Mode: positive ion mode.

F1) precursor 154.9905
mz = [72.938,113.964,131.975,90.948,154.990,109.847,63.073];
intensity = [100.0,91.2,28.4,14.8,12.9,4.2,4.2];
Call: Likely inorganic or metal-containing ion. Confidence 0.80. tR 634 s.

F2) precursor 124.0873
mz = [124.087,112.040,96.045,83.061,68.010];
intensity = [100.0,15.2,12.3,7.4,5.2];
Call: Tentative composition C6H10N3+. A better scan would help confirm this. tR 635 s.

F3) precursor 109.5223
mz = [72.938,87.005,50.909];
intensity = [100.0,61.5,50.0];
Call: Likely inorganic or metal-containing ion. Confidence 0.80. tR 639 s.

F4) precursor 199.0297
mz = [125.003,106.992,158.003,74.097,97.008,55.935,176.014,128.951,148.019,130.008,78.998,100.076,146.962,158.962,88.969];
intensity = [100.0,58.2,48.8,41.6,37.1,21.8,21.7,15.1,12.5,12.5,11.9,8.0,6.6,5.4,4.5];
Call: Unassigned. tR 641 s.

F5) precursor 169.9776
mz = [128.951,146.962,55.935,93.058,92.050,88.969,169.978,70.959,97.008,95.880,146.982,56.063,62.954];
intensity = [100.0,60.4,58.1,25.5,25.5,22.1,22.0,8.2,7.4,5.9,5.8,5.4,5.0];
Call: Likely inorganic or metal-containing ion. Confidence 0.80. tR 641 s.

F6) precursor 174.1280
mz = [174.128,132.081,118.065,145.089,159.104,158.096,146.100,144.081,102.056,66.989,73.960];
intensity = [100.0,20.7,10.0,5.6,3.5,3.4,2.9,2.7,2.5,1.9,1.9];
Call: [M+H]+ of C12H15N, probably 2,2,4-Trimethyl-1,2-dihydroquinoline, CC1=CC(C)(C)Nc2ccccc21. Likely class: Quinolines and derivatives. A better scan would help confirm this. Confidence 0.87. tR 642 s.
Peak assignments: 118.065 C8H8N+ (C4H8 lost); 132.081 C9H10N+ (C3H6 lost); 144.081 C10H10N+ (C2H6 lost); 145.089 C10H11N+•; 174.128 C12H16N+ (precursor)
Possible structures for C12H15N [M+H]+ (probability): 2,2,4-Trimethyl-1,2-dihydroquinoline, CC1=CC(C)(C)Nc2ccccc21 (0.87); something else (0.13)

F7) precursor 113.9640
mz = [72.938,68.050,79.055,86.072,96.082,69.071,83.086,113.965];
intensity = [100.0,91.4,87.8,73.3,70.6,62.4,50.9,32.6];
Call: Reads as iron adduct ion (FeC2H4NO+). A better scan would help confirm this. Confidence 0.95. tR 642 s.

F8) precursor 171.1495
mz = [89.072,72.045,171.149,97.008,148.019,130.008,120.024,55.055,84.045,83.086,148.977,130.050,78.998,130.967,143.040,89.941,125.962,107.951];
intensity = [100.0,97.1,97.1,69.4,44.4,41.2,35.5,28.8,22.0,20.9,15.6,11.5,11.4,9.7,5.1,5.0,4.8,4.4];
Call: C9H19N2O+; most likely C9H18N2O as [M+H]+. No structure assigned. Confidence 0.79. tR 643 s.
Peak assignments: 55.055 C4H7+; 72.045 C3H6NO+ (C6H13N lost); 83.086 C6H11+ (C3H8N2O lost); 84.045 C4H6NO+ (C5H13N lost); 89.072 C3H9N2O+ (C6H10 lost); 171.149 C9H19N2O+ (precursor)
Possible structures for C9H18N2O [M+H]+ (probability): 3-Cyclohexyl-1,1-dimethylurea, CN(C)C(=O)NC1CCCCC1 (0.43); something else (0.57)

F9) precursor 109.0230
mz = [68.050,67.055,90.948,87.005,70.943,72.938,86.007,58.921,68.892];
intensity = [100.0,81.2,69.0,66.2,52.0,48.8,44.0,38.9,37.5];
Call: Likely inorganic or metal-containing ion. A better scan would help confirm this. Confidence 0.78. tR 645 s.

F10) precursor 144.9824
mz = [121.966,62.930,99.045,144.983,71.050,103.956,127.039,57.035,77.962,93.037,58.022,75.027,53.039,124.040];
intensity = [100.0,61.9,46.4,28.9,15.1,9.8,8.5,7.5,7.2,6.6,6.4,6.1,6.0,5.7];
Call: Likely inorganic or metal-containing ion. A better scan would help confirm this. Confidence 0.78. tR 645 s.

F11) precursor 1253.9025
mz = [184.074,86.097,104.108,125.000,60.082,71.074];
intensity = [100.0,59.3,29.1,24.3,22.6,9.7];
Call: Not annotated. tR 650 s.

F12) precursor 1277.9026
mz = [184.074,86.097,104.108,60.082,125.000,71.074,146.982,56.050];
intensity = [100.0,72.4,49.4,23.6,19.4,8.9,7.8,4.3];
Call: Not annotated. tR 652 s.

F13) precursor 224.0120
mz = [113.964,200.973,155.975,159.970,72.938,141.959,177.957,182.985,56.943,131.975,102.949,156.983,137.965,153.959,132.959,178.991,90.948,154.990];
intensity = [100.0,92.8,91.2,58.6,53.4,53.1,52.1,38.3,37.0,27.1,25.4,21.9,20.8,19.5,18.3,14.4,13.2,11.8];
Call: Likely inorganic or metal-containing ion. Confidence 0.80. tR 657 s.

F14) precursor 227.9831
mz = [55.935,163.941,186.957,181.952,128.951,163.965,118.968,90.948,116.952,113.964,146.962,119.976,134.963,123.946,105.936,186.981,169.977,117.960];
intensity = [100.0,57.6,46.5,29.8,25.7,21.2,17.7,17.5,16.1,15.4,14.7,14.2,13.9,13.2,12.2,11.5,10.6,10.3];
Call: Likely inorganic or metal-containing ion. Confidence 0.80. tR 657 s.

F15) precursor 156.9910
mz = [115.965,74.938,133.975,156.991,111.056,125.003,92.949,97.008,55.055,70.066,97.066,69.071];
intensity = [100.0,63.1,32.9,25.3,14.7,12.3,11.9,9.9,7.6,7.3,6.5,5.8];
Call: Likely inorganic or metal-containing ion. Confidence 0.80. tR 659 s.

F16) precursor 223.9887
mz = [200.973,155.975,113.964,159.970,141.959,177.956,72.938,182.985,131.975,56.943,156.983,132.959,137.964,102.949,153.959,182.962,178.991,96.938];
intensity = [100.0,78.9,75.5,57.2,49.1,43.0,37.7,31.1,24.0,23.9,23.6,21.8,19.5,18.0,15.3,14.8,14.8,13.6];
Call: Likely inorganic or metal-containing ion. Confidence 0.80. tR 659 s.

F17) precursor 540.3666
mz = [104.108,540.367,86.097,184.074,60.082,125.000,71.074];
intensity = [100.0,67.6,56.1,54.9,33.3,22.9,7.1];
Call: C26H55NO8P+; most likely C26H54NO8P as [M+H]+. No structure assigned. Likely class: Glycerophospholipids. Confidence 0.95. tR 661 s.
Peak assignments: 60.082 C3H10N+; 86.097 C5H12N+; 104.108 C5H14NO+; 125.000 C2H6O4P+; 184.074 C5H15NO4P+; 540.367 C26H55NO8P+ (precursor)

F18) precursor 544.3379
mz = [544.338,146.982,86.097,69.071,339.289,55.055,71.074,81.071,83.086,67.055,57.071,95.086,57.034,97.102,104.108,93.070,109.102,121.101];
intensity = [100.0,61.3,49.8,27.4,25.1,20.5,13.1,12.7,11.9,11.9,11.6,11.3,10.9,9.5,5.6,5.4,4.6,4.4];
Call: Likely the lipid LPC 18:1 (C26H52NO7P, [M+Na]+). Confidence 0.88. tR 661 s.
Peak assignments: 55.055 C4H7+; 57.034 C3H5O+; 57.071 C4H9+; 67.055 C5H7+; 69.071 C5H9+; 81.071 C6H9+; 83.086 C6H11+; 86.097 C5H12N+; 93.070 C7H9+; 95.086 C7H11+; 97.102 C7H13+; 104.108 C5H14NO+; 109.102 C8H13+; 121.101 C9H13+; 146.982 C2H5NaO4P+; 339.289 C19H40NaO3+; 544.338 C26H52NNaO7P+ (precursor)

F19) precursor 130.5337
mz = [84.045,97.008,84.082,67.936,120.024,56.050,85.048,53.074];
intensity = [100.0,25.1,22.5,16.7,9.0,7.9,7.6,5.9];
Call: No annotation. tR 662 s.

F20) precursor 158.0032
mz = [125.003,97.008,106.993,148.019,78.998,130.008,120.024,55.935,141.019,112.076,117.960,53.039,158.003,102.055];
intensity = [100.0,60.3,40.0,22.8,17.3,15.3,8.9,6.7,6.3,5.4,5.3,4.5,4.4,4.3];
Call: Mass differences fit CO to 130.008. tR 663 s.

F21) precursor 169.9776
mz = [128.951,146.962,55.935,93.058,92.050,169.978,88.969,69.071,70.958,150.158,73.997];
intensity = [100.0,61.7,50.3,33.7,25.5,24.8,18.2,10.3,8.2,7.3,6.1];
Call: Likely inorganic or metal-containing ion. Confidence 0.80. tR 667 s.

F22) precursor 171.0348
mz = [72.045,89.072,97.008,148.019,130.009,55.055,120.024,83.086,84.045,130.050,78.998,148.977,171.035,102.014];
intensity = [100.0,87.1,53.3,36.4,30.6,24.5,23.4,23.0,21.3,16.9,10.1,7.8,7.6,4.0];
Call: Unassigned. tR 669 s.

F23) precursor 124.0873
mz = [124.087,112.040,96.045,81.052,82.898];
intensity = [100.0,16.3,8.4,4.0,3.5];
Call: Tentative composition C6H10N3+. tR 671 s.

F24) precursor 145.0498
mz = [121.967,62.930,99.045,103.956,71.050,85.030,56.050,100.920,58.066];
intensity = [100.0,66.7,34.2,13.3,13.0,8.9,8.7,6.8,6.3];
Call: The ion is C6H9O4+. Some main peaks are unassigned, so the spectrum may be mixed. tR 672 s.

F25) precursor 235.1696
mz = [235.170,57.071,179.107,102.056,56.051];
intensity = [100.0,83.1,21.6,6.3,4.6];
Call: [M+H]+ of C15H22O2; best candidate, uncertain: 3,5-Ditert-butyl-4-hydroxybenzaldehyde, CC(C)(C)c1cc(C=O)cc(C(C)(C)C)c1O. Confidence 0.55. tR 673 s.
Peak assignments: 57.071 C4H9+; 179.107 C11H15O2+ (C4H8 lost); 235.170 C15H23O2+ (precursor)
Possible structures for C15H22O2 [M+H]+ (probability): 3,5-Ditert-butyl-4-hydroxybenzaldehyde, CC(C)(C)c1cc(C=O)cc(C(C)(C)C)c1O (0.55); 3,5-Di-tert-butylsalicylaldehyde, CC(C)(C)c1cc(C=O)c(O)c(C(C)(C)C)c1 (0.06); 2-methylpropyl 4-tert-butylbenzoate, CC(C)COC(=O)c1ccc(C(C)(C)C)cc1 (0.04); something else (0.35)

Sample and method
Species: Mus musculus
MS platform: Q Exactive
Preparation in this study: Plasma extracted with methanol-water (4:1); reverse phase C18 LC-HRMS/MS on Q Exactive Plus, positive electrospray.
Strain: C57Bl/6j
Treatment: antibiotics
Material: blood plasma
Method: C18 positive, Q Exactive Plus
Extract: methanol-water (4:1)
Health: healthy
Study: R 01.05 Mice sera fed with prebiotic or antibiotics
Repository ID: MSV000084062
